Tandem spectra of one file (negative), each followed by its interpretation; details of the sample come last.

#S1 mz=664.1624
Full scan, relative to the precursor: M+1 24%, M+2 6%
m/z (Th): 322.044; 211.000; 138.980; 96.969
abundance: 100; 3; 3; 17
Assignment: Ranked ion formulas (unconfirmed): C21H35N3O19P- (score 0.25, explains 100%). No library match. Observed at 74 s. Collision energy 35.

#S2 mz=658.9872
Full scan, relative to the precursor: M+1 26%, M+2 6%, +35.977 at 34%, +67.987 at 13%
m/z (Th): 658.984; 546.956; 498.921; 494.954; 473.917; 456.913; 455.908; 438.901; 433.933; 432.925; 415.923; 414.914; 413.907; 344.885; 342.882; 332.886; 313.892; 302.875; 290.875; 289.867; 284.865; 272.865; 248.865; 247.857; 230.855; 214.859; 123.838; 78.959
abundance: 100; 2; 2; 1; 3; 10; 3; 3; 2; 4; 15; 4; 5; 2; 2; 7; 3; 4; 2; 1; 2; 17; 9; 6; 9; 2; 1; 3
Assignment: Reads as inorganic or metal-containing ion. Observed at 79 s. Collision energy 35.

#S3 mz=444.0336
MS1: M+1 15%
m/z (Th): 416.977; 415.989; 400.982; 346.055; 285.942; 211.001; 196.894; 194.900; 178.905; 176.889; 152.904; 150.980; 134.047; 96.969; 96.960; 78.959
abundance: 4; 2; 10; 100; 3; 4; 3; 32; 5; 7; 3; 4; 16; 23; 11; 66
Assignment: Reads as inorganic or metal-containing ion. Observed at 99 s. Collision energy 35.

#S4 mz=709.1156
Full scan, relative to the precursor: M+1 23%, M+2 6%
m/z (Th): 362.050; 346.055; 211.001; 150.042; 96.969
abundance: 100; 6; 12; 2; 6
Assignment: No formula scored well. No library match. Observed at 100 s. Collision energy 35.

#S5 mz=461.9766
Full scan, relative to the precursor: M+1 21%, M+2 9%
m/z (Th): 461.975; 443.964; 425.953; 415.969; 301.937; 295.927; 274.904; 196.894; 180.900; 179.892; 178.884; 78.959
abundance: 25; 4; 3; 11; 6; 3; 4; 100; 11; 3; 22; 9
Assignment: Reads as inorganic or metal-containing ion. Observed at 101 s. Collision energy 35.

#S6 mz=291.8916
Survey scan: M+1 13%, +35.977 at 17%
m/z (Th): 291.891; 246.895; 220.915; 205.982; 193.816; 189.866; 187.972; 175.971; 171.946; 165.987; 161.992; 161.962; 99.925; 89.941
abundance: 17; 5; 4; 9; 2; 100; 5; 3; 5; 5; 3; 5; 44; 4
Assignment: Reads as inorganic or metal-containing ion. Observed at 165 s. Collision energy 35.

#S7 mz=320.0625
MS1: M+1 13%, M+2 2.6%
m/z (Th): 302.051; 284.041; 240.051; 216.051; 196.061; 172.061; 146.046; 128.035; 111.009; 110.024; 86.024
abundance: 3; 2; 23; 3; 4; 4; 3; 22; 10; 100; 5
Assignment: [M-H]- of C11H15NO10; a weak lead is O=C(O)CCC(NC(=O)C(O)(CC(=O)O)CC(=O)O)C(=O)O or something close to it. Class: Carboxylic acids and derivatives. Observed at 181 s. Collision energy 35.
Structure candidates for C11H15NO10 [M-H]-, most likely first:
O=C(O)CCC(NC(=O)CC(O)(CC(=O)O)C(=O)O)C(=O)O: 30%
O=C(O)CCC(NC(=O)C(O)(CC(=O)O)CC(=O)O)C(=O)O: 30%
something else: 40%
Assigned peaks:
m/z 86.024 C3H4NO2-
m/z 110.024 C5H4NO2-
m/z 111.009 C5H3O3-
m/z 128.035 C5H6NO3- (loss of C6H8O7)
m/z 240.051 C10H10NO6- (loss of CH4O4)

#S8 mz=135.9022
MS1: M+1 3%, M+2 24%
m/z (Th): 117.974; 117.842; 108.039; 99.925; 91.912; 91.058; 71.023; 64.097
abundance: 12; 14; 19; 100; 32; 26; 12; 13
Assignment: Mass differences fit HCl to 99.925, CO2 to 91.912. No formula scored well. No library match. Observed at 186 s. Collision energy 35.

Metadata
Species: Homo sapiens
Instrument: Thermo Orbitrap Fusion Lumos Tribrid
Preparation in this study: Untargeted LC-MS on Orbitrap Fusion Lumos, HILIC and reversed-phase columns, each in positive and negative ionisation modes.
This injection: clinical group: leukemia; method: reversed-phase negative mode; material: pre-infusion CD19 CAR-T cells; sample source: CAR-T cells; outcome: Short term responders
Title: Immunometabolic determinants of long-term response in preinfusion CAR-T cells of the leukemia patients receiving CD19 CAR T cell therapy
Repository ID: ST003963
